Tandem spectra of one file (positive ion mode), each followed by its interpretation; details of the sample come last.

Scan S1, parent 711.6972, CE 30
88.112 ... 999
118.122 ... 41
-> Ranked ion formulas (unconfirmed): C44H91N2O4+ 0.85. Assuming C44H91N2O4+: fragment formulas: 118.122 C6H16NO+, 88.112 C5H14N+. Eluted at 17.2 min.

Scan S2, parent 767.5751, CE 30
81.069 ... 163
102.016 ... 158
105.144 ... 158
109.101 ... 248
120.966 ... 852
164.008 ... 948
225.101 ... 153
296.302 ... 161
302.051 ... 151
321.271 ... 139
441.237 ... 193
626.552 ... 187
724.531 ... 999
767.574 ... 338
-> Tentative composition C42H82NNaO7P+. The selected precursor is its M+1 isotope peak. Eluted at 17.2 min.

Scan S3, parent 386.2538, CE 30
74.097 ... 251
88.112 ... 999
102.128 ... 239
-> Tentative composition C20H36NO6+. Confidence 0.62. The spectrum may be mixed. Eluted at 17.1 min.
Fragment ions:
74.097 C4H12N+
88.112 C5H14N+
102.128 C6H16N+

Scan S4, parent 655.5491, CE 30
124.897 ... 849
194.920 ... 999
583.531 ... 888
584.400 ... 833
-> Likely inorganic or metal-containing ion. Confidence 0.65. Eluted at 17.1 min.

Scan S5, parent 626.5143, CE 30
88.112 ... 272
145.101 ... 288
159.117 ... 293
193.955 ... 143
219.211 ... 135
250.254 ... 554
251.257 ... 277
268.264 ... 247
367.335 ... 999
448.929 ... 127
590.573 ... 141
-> Small ions: 159.117 C12H15+, 145.101 C11H13+, 88.112 C5H14N+. Eluted at 17.1 min.

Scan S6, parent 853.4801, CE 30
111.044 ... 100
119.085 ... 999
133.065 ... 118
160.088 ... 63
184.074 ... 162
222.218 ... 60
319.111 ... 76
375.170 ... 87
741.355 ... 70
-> Small ions: 119.085 C9H11+, 111.044 C6H7O2+. Eluted at 17.1 min.

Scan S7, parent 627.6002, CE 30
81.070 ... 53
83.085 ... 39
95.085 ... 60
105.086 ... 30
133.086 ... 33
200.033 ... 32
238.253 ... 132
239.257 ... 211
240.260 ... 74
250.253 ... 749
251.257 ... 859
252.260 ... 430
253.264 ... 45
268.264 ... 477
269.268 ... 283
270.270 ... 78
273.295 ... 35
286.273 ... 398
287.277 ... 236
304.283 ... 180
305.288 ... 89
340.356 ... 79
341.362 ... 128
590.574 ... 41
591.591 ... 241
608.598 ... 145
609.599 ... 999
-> Small ions: 95.085 C7H11+, 81.070 C6H9+. Eluted at 17.2 min.

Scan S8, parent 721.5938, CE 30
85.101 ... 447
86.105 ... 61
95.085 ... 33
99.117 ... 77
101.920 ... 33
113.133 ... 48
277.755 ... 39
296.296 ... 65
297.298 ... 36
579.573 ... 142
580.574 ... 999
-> Composition C40H83NO7P+; not identified further. The selected precursor is its M+1 isotope peak. Eluted at 17.2 min.

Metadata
Sample origin: Caenorhabditis elegans
Instrument: Thermo Orbitrap ID-X Tribrid
This injection: method: positive mode lipidomics, C18; medium: NGM plates with OP50, 51 mM NaCl; genotype: wild type; material: whole worms (day 1 adults); time: day 1 adult; sample source: C.Elegans tissue
Data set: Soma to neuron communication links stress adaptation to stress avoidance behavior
